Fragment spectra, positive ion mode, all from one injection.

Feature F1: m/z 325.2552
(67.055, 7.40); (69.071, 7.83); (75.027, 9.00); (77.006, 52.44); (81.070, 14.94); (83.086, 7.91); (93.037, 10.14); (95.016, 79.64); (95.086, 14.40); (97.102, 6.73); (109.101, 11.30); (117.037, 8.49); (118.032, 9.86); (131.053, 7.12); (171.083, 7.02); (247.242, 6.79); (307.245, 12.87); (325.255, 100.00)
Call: Small ions: 109.101 C8H13+, 97.102 C7H13+, 95.086 C7H11+, 83.086 C6H11+, 81.070 C6H9+, 69.071 C5H9+, 67.055 C5H7+. Retention time: 820 s.

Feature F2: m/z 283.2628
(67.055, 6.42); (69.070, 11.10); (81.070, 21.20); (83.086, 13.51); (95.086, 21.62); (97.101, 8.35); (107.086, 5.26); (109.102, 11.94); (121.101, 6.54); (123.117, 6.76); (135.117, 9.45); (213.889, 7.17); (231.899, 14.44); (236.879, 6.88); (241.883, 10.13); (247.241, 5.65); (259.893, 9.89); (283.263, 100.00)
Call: Ion C18H35O2+, likely [M+H]+ of C18H34O2; structure open. Retention time: 821 s.
Peak assignments: m/z 283.263 C18H35O2+ precursor; m/z 135.117 C10H15+; m/z 123.117 C9H15+; m/z 121.101 C9H13+; m/z 109.102 C8H13+; m/z 107.086 C8H11+; m/z 97.101 C7H13+; m/z 95.086 C7H11+; m/z 83.086 C6H11+; m/z 81.070 C6H9+; m/z 69.070 C5H9+; m/z 67.055 C5H7+

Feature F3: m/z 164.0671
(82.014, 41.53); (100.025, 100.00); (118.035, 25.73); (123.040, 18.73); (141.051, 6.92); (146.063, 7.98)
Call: Likely magnesium adduct ion: MgC6H10N3O+. Retention time: 821 s.

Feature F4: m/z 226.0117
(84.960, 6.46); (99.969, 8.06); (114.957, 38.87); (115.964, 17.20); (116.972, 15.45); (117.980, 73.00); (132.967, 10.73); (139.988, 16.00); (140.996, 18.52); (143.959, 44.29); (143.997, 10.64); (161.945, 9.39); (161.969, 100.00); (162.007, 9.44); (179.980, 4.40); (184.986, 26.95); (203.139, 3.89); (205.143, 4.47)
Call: Reads as inorganic or metal-containing ion. Retention time: 822 s.

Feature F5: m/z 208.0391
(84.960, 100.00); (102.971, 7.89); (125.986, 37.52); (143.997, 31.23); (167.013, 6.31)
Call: Likely calcium adduct ion: CaC7H10N3O2+. Retention time: 824 s.

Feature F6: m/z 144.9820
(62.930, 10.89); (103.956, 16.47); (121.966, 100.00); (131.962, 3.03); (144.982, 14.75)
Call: Reads as inorganic or metal-containing ion. Retention time: 824 s.

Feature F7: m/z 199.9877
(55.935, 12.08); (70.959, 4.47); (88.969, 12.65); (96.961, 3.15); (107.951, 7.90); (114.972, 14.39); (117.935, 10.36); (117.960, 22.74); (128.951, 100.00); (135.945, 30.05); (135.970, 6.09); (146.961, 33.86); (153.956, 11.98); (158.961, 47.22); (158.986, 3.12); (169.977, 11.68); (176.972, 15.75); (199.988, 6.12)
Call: Reads as inorganic or metal-containing ion. Retention time: 825 s.

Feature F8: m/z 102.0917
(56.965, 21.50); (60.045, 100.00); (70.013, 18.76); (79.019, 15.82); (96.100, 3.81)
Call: Ranked ion formulas (unconfirmed): C5H12NO+ (score 0.10, explains 40%). Neutral losses: C3H6 to 60.045. Small ions: 60.045 C2H6NO+. Retention time: 825 s.

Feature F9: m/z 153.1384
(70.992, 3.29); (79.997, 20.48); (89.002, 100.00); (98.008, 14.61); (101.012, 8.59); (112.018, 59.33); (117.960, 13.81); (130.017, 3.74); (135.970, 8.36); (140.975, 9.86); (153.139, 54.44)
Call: The ion is C9H17N2+. This ion alone may not settle the call. Some main peaks are unassigned, so the spectrum may be mixed. Retention time: 826 s.

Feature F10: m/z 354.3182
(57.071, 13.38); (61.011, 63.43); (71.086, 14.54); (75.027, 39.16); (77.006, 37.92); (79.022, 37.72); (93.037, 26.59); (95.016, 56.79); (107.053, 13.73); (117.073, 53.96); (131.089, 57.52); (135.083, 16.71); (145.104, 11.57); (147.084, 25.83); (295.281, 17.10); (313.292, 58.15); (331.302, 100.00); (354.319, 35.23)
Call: Small ions: 71.086 C5H11+, 57.071 C4H9+. Retention time: 828 s.

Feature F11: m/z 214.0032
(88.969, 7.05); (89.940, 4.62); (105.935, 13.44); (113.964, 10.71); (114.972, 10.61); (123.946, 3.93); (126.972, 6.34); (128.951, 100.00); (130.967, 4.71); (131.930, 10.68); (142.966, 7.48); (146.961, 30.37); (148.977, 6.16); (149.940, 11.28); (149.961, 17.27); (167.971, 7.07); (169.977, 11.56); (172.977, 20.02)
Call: Reads as inorganic or metal-containing ion. Retention time: 828 s.

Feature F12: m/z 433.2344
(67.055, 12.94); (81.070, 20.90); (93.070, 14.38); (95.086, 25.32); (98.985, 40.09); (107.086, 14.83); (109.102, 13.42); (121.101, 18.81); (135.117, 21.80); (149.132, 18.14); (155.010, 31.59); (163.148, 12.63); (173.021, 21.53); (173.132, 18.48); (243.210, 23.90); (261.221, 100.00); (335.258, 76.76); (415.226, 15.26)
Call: Ion C21H38O7P+, likely [M+H]+ of C21H37O7P; structure open. Likely class: Glycerophospholipids. Retention time: 829 s.
Peak assignments: m/z 415.226 C21H36O6P+; m/z 335.258 C21H35O3+; m/z 261.221 C18H29O+; m/z 173.132 C13H17+; m/z 173.021 C3H10O6P+; m/z 163.148 C12H19+; m/z 155.010 C3H8O5P+; m/z 149.132 C11H17+; m/z 135.117 C10H15+; m/z 121.101 C9H13+; m/z 109.102 C8H13+; m/z 107.086 C8H11+; m/z 98.985 H4O4P+; m/z 95.086 C7H11+; m/z 93.070 C7H9+; m/z 81.070 C6H9+; m/z 67.055 C5H7+

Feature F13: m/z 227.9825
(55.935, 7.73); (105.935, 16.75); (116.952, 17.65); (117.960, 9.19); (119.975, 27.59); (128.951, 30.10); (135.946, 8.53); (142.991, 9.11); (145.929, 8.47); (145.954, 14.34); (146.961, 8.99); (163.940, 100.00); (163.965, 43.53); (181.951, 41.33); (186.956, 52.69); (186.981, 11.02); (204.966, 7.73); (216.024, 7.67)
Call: Reads as inorganic or metal-containing ion. Retention time: 829 s.

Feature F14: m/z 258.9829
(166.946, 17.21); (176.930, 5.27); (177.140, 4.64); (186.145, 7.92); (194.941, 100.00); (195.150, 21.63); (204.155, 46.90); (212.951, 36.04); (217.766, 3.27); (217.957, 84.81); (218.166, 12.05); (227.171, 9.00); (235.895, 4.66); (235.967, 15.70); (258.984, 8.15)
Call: Reads as inorganic or metal-containing ion. Retention time: 830 s.

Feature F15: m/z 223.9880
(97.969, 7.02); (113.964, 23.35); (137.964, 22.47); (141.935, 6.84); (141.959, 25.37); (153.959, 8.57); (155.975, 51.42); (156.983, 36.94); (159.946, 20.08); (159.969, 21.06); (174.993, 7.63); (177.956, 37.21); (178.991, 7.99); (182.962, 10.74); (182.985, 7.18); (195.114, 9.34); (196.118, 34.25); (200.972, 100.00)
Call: Reads as inorganic or metal-containing ion. Retention time: 831 s.

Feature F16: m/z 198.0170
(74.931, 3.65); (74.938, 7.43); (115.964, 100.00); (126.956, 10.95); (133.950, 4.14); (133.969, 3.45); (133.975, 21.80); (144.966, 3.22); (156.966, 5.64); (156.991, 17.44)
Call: Reads as inorganic or metal-containing ion. Retention time: 831 s.

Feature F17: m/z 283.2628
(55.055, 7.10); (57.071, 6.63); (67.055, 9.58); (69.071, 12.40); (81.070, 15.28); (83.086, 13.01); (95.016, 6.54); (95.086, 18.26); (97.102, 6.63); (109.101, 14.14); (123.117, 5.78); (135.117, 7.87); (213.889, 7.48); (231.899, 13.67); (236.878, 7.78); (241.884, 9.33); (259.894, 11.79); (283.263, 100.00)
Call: Ion C18H35O2+, likely [M+H]+ of C18H34O2; structure open. Retention time: 831 s.
Peak assignments: m/z 283.263 C18H35O2+ precursor; m/z 135.117 C10H15+; m/z 123.117 C9H15+; m/z 109.101 C8H13+; m/z 97.102 C7H13+; m/z 95.086 C7H11+; m/z 83.086 C6H11+; m/z 81.070 C6H9+; m/z 69.071 C5H9+; m/z 67.055 C5H7+; m/z 57.071 C4H9+; m/z 55.055 C4H7+

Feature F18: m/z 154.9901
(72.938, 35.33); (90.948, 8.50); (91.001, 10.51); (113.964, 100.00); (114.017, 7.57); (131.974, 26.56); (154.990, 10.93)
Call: Reads as inorganic or metal-containing ion. Retention time: 831 s.

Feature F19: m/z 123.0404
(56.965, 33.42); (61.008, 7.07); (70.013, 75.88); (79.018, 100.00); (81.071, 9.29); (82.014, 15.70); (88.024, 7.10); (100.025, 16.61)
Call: Likely magnesium adduct ion: MgC4H7N2O+. Retention time: 832 s.

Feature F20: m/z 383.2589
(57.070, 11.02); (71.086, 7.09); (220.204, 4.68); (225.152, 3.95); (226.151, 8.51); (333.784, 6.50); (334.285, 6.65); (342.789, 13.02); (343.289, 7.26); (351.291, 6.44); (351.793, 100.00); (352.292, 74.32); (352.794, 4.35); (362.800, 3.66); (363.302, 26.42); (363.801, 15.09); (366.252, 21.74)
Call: Small ions: 71.086 C5H11+, 57.070 C4H9+. Retention time: 833 s.

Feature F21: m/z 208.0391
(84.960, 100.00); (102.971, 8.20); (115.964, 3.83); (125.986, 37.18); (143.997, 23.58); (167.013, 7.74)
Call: Likely calcium adduct ion: CaC7H10N3O2+. Retention time: 835 s.

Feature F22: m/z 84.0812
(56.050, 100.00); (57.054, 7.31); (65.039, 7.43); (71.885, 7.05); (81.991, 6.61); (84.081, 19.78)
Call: Neutral losses: C2H4 to 56.050. Small ions: 56.050 C3H6N+. Retention time: 835 s.

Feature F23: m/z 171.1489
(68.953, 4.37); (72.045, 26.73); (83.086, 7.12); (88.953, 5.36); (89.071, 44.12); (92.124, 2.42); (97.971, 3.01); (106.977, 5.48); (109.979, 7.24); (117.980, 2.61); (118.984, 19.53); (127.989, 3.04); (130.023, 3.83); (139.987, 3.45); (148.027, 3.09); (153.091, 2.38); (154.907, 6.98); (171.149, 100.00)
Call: [M+H]+ of C9H18N2O, probably 3-Cyclohexyl-1,1-dimethylurea, CN(C)C(=O)NC1CCCCC1. Retention time: 835 s.
Peak assignments: m/z 171.149 C9H19N2O+ precursor; m/z 89.071 C3H9N2O+; m/z 83.086 C6H11+; m/z 72.045 C3H6NO+
Chance of each structure for C9H18N2O [M+H]+: 3-Cyclohexyl-1,1-dimethylurea, CN(C)C(=O)NC1CCCCC1 (0.70); something else (0.30)

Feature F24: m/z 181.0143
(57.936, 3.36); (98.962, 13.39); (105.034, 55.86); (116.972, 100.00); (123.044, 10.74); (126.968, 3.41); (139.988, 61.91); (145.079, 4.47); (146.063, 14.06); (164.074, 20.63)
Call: Reads as inorganic or metal-containing ion. Retention time: 836 s.

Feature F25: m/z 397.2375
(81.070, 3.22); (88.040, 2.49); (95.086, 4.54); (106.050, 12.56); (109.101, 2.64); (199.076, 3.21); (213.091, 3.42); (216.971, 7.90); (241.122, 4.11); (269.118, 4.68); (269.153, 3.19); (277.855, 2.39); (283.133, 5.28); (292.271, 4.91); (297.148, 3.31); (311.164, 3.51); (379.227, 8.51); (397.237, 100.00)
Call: Ion formula probably C25H33O4+. Retention time: 837 s.
Peak assignments: m/z 397.237 C25H33O4+ precursor; m/z 379.227 C25H31O3+; m/z 311.164 C20H23O3+; m/z 283.133 C18H19O3+; m/z 269.153 C18H21O2+; m/z 269.118 C17H17O3+; m/z 241.122 C16H17O2+; m/z 213.091 C14H13O2+; m/z 199.076 C13H11O2+; m/z 109.101 C8H13+; m/z 95.086 C7H11+; m/z 81.070 C6H9+

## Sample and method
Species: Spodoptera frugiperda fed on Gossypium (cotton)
MS platform: Q Exactive
Preparation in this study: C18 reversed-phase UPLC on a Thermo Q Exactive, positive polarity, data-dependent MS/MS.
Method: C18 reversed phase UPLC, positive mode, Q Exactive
Material: larval faeces
Dataset: Massive Cotton pos gutcontent faeces
